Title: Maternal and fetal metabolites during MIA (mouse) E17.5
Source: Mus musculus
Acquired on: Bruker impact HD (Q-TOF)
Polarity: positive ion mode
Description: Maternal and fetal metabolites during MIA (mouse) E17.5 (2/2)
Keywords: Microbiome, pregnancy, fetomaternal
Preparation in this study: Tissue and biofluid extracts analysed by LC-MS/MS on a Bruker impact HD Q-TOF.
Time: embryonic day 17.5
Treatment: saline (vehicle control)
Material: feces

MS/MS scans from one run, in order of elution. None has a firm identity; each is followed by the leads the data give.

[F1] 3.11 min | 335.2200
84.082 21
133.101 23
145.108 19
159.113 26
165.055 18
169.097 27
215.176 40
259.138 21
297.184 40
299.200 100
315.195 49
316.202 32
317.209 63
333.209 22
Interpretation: Neutral losses: H2O to 317.209. Small ions: 133.101 C10H13+.

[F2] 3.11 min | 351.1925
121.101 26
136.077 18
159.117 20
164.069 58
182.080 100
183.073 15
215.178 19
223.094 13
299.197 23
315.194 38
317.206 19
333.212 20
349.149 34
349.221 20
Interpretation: Small ions: 121.101 C9H13+.

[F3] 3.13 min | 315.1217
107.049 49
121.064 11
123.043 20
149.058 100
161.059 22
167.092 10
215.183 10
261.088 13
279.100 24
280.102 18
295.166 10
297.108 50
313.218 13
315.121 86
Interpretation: Likely formula C18H18O5 ([M+H]+, ion C18H19O5+). (p = 0.84).
Annotated peaks: m/z 315.121 C18H19O5+ precursor; m/z 279.100 C18H15O3+ (2 H2O lost); m/z 161.059 C10H9O2+ (C8H10O3 lost); m/z 149.058 C9H9O2+ (C9H10O3 lost); m/z 123.043 C7H7O2+ (C11H12O3 lost); m/z 121.064 C8H9O+ (C10H10O4 lost); m/z 107.049 C7H7O+
Ranked candidates for C18H18O5 [M+H]+: 2'-Hydroxyenterolactone, O=C1OCC(Cc2cccc(O)c2O)C1Cc1cccc(O)c1, p=20%; 4'-Hydroxyenterolactone, O=C1OCC(Cc2ccc(O)c(O)c2)C1Cc1cccc(O)c1, p=14%; 6'-Hydroxyenterolactone, O=C1OCC(Cc2cc(O)ccc2O)C1Cc1cccc(O)c1, p=4%; none of these, p=62%

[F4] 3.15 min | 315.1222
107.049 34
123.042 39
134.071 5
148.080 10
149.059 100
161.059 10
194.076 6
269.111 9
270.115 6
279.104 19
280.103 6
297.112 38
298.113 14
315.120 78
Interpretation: Likely formula C18H18O5 ([M+H]+, ion C18H19O5+). A better scan would help confirm this. (p = 0.79).
Annotated peaks: m/z 315.120 C18H19O5+ precursor; m/z 297.112 C18H17O4+ (H2O lost); m/z 161.059 C10H9O2+ (C8H10O3 lost); m/z 149.059 C9H9O2+ (C9H10O3 lost); m/z 107.049 C7H7O+
Ranked candidates for C18H18O5 [M+H]+: 2'-Hydroxyenterolactone, O=C1OCC(Cc2cccc(O)c2O)C1Cc1cccc(O)c1, p=18%; 5-Hydroxyenterolactone, O=C1OCC(Cc2cccc(O)c2)C1Cc1cc(O)cc(O)c1, p=7%; 6-Hydroxyenterolactone, O=C1OCC(Cc2cccc(O)c2)C1Cc1cc(O)ccc1O, p=6%; 6'-Hydroxyenterolactone, O=C1OCC(Cc2cc(O)ccc2O)C1Cc1cccc(O)c1, p=4%; none of these, p=65%

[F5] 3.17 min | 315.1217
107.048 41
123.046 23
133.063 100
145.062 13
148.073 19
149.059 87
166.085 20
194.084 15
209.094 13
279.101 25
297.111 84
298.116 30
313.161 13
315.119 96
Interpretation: Neutral losses: H2O to 297.111, 2 H2O to 279.101.

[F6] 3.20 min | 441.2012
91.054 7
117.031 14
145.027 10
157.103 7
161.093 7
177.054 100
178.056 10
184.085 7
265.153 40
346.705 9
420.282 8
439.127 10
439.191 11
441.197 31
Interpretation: [M+H]+ of C24H28N2O6; probably Diferuloyl putrescine, COc1cc(C=CC(=O)NCCCCNC(=O)C=Cc2ccc(O)c(OC)c2)ccc1O or a near isomer. Class: Cinnamic acids and derivatives. (p = 0.75).
Annotated peaks: m/z 441.197 C24H29N2O6+ precursor; m/z 265.153 C14H21N2O3+ (C10H8O3 lost); m/z 177.054 C10H9O3+; m/z 145.027 C9H5O2+; m/z 91.054 C7H7+
Ranked candidates for C24H28N2O6 [M+H]+: Diferuloyl putrescine, COc1cc(C=CC(=O)NCCCCNC(=O)C=Cc2ccc(O)c(OC)c2)ccc1O, p=43%; COc1ccc(C=CC(=O)NCCCCNC(=O)C=Cc2ccc(OC)c(O)c2)cc1O, p=12%; none of these, p=45%

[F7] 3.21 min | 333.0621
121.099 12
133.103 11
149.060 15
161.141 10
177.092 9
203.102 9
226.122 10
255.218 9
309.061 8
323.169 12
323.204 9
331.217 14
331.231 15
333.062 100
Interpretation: Composition C12H14N4NaO4S+; not identified further. This ion alone may not settle the call.

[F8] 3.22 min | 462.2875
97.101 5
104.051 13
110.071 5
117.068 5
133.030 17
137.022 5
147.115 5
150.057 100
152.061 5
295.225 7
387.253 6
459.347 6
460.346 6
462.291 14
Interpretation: Best ion formula, uncertain: C23H44NO6S+. A better scan would help confirm this. (p = 0.71).
Annotated peaks: m/z 462.291 C23H44NO6S+ precursor; m/z 295.225 C18H31O3+ (C5H13NO3S lost); m/z 150.057 C5H12NO2S+; m/z 137.022 C7H5O3+; m/z 133.030 C5H9O2S+; m/z 97.101 C7H13+

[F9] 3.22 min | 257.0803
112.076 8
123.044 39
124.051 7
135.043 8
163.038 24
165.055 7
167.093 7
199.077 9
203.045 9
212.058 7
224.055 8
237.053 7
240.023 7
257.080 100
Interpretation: Likely formula C15H12O4 ([M+H]+, ion C15H13O4+).

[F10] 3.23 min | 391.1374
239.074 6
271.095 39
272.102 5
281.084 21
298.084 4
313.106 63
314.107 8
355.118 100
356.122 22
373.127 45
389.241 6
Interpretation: Likely formula C20H22O8 ([M+H]+, ion C20H23O8+). (p = 0.84).
Annotated peaks: m/z 373.127 C20H21O7+ (H2O lost); m/z 355.118 C20H19O6+ (2 H2O lost); m/z 313.106 C18H17O5+ (C2H6O3 lost); m/z 271.095 C16H15O4+ (C4H8O4 lost)
Ranked candidates for C20H22O8 [M+H]+: COc1cc(CCC(=O)O)cc(-c2cc(CCC(=O)O)cc(OC)c2O)c1O, p=30%; COc1ccc(-c2c(CCC(=O)O)cc(OC)c(OC)c2OC)c(C(=O)O)c1, p=4%; none of these, p=66%

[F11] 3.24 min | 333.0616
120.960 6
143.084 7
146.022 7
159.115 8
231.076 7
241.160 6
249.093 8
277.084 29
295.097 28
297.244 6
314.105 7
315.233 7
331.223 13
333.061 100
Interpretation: Composition C12H14N4NaO4S+; not identified further. This ion alone may not settle the call.

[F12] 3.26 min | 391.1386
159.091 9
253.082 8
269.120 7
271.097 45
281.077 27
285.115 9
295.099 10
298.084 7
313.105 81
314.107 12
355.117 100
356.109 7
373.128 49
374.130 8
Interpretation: Composition C20H23O8+; not identified further. A better scan would help confirm this. (p = 0.93).
Annotated peaks: m/z 373.128 C20H21O7+ (H2O lost); m/z 355.117 C20H19O6+ (2 H2O lost); m/z 313.105 C18H17O5+ (C2H6O3 lost); m/z 271.097 C16H15O4+ (C4H8O4 lost)

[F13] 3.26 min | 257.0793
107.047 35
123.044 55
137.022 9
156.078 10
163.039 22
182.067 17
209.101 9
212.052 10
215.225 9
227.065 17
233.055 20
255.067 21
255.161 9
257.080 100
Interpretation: Best ion formula, uncertain: C15H13O4+. A better scan would help confirm this.

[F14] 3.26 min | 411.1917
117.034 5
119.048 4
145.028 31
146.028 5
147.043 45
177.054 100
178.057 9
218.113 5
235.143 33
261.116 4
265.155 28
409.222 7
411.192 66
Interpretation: Tentatively COc1cc(C=CC(=O)NCCCCNC(=O)C=Cc2ccc(O)cc2)ccc1O (C23H26N2O5, [M+H]+). Class: Cinnamic acids and derivatives. (p = 0.69).
Annotated peaks: m/z 411.192 C23H27N2O5+ precursor; m/z 235.143 C13H19N2O2+ (C10H8O3 lost); m/z 177.054 C10H9O3+; m/z 147.043 C9H7O2+; m/z 145.028 C9H5O2+; m/z 119.048 C8H7O+; m/z 117.034 C8H5O+
Ranked candidates for C23H26N2O5 [M+H]+: COc1cc(C=CC(=O)NCCCCNC(=O)C=Cc2ccc(O)cc2)ccc1O, p=69%; Coumaroyl feruloylputrescine, COc1cc(C=CC(=O)N(CCCCN)C(=O)C=Cc2ccc(O)cc2)ccc1O, p=4%; none of these, p=27%

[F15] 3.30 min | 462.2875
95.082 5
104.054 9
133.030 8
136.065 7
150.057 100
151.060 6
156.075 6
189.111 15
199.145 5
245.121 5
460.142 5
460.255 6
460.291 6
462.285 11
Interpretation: Best ion formula, uncertain: C23H44NO6S+. (p = 0.72).
Annotated peaks: m/z 462.285 C23H44NO6S+ precursor; m/z 189.111 C9H17O4+; m/z 150.057 C5H12NO2S+

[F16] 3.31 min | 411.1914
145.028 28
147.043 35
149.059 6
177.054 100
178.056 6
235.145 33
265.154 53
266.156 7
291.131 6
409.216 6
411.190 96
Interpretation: Tentatively COc1cc(C=CC(=O)NCCCCNC(=O)C=Cc2ccc(O)cc2)ccc1O (C23H26N2O5, [M+H]+). Class: Cinnamic acids and derivatives. (p = 0.69).
Annotated peaks: m/z 411.190 C23H27N2O5+ precursor; m/z 265.154 C14H21N2O3+ (C9H6O2 lost); m/z 177.054 C10H9O3+; m/z 149.059 C9H9O2+; m/z 147.043 C9H7O2+; m/z 145.028 C9H5O2+
Ranked candidates for C23H26N2O5 [M+H]+: COc1cc(C=CC(=O)NCCCCNC(=O)C=Cc2ccc(O)cc2)ccc1O, p=69%; Coumaroyl feruloylputrescine, COc1cc(C=CC(=O)N(CCCCN)C(=O)C=Cc2ccc(O)cc2)ccc1O, p=4%; none of these, p=27%

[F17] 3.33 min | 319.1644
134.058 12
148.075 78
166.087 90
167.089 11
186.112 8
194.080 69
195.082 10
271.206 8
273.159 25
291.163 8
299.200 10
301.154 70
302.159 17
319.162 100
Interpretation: Neutral losses: H2O to 301.154, CH2O2 to 273.159.

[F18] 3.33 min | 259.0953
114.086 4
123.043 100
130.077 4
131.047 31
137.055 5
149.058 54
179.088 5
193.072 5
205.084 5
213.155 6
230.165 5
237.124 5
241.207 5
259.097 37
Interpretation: Likely formula C15H14O4 ([M+H]+, ion C15H15O4+). A better scan would help confirm this. (p = 0.75).
Annotated peaks: m/z 259.097 C15H15O4+ precursor; m/z 149.058 C9H9O2+ (C6H6O2 lost); m/z 123.043 C7H7O2+ (C8H8O2 lost)

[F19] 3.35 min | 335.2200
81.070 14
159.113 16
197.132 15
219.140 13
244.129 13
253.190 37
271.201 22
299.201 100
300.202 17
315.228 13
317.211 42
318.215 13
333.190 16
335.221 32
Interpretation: Best ion formula, uncertain: C20H31O4+.

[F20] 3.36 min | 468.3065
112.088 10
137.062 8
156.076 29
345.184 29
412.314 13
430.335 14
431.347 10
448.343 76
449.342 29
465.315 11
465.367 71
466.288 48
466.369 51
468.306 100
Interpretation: Best ion formula, uncertain: C24H42N3O6+. A better scan would help confirm this. Much of the strong signal is not assigned to this ion.

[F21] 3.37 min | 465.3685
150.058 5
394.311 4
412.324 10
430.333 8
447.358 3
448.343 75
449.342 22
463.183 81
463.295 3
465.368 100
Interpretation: Best ion formula, uncertain: C27H49N2O4+. A better scan would help confirm this.

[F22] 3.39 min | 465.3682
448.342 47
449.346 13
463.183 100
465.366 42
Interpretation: Best ion formula, uncertain: C27H49N2O4+. A better scan would help confirm this.

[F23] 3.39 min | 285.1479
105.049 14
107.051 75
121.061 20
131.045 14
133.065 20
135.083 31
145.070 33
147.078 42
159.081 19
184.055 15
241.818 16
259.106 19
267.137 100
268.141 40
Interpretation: Composition C18H21O3+; not identified further. Much of the strong signal is not assigned to this ion.

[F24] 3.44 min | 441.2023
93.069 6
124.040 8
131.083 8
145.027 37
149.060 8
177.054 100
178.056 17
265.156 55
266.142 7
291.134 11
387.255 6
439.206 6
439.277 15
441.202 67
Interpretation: [M+H]+ of C24H28N2O6; probably Diferuloyl putrescine, COc1cc(C=CC(=O)NCCCCNC(=O)C=Cc2ccc(O)c(OC)c2)ccc1O or a near isomer. Class: Cinnamic acids and derivatives. (p = 0.75).
Annotated peaks: m/z 441.202 C24H29N2O6+ precursor; m/z 291.134 C15H19N2O4+ (C9H10O2 lost); m/z 177.054 C10H9O3+; m/z 149.060 C9H9O2+; m/z 145.027 C9H5O2+; m/z 93.069 C7H9+
Ranked candidates for C24H28N2O6 [M+H]+: Diferuloyl putrescine, COc1cc(C=CC(=O)NCCCCNC(=O)C=Cc2ccc(O)c(OC)c2)ccc1O, p=43%; COc1ccc(C=CC(=O)NCCCCNC(=O)C=Cc2ccc(OC)c(O)c2)cc1O, p=3%; none of these, p=54%

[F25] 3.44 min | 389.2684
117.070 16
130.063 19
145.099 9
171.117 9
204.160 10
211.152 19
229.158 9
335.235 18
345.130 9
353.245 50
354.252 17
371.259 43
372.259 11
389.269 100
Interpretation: Composition C24H37O4+; not identified further.

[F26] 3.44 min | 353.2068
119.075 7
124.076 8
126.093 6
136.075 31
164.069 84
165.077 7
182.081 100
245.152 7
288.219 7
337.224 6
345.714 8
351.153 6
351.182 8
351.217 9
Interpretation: Best ion formula, uncertain: C18H29N2O5+. (p = 0.79).
Annotated peaks: m/z 245.152 C16H21O2+ (C2H8N2O3 lost); m/z 182.081 C9H12NO3+ (C9H17NO2 lost); m/z 164.069 C9H10NO2+ (C9H19NO3 lost); m/z 136.075 C8H10NO+; m/z 124.076 C7H10NO+
Ranked candidates for C18H28N2O5 [M+H]+: CC(C)(C)OC(=O)NC(C=CC(=O)OC1CCC1)CC1CCNC1=O, p=19%; Cc1cc(C)n(C)c(=O)c1C(=O)N(CC(C)C)C1COCC(O)C1O, p=3%; none of these, p=78%

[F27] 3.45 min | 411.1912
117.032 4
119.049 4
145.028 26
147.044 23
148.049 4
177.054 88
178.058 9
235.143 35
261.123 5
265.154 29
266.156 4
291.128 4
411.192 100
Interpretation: Likely COc1cc(C=CC(=O)NCCCCNC(=O)C=Cc2ccc(O)cc2)ccc1O (C23H26N2O5, [M+H]+). Class: Cinnamic acids and derivatives. (p = 0.72).
Annotated peaks: m/z 411.192 C23H27N2O5+ precursor; m/z 265.154 C14H21N2O3+ (C9H6O2 lost); m/z 261.123 C14H17N2O3+ (C9H10O2 lost); m/z 235.143 C13H19N2O2+ (*NCCCCNC(=O)C=Cc1ccc(O)cc1); m/z 177.054 C10H9O3+ feruloyl acylium; m/z 147.044 C9H7O2+ coumaroyl acylium; m/z 145.028 C9H5O2+; m/z 119.049 C8H7O+ (*C=Cc1ccc(O)cc1); m/z 117.032 C8H5O+
Ranked candidates for C23H26N2O5 [M+H]+: COc1cc(C=CC(=O)NCCCCNC(=O)C=Cc2ccc(O)cc2)ccc1O, p=72%; Coumaroyl feruloylputrescine, COc1cc(C=CC(=O)N(CCCCN)C(=O)C=Cc2ccc(O)cc2)ccc1O, p=4%; none of these, p=24%

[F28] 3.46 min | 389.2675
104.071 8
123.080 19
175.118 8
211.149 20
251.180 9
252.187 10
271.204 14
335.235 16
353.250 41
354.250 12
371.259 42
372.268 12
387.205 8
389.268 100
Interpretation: Composition C24H37O4+; not identified further.

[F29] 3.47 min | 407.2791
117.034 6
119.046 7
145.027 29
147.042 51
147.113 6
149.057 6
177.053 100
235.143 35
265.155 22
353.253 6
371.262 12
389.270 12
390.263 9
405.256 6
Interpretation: Composition C24H39O5+; not identified further. A better scan would help confirm this.
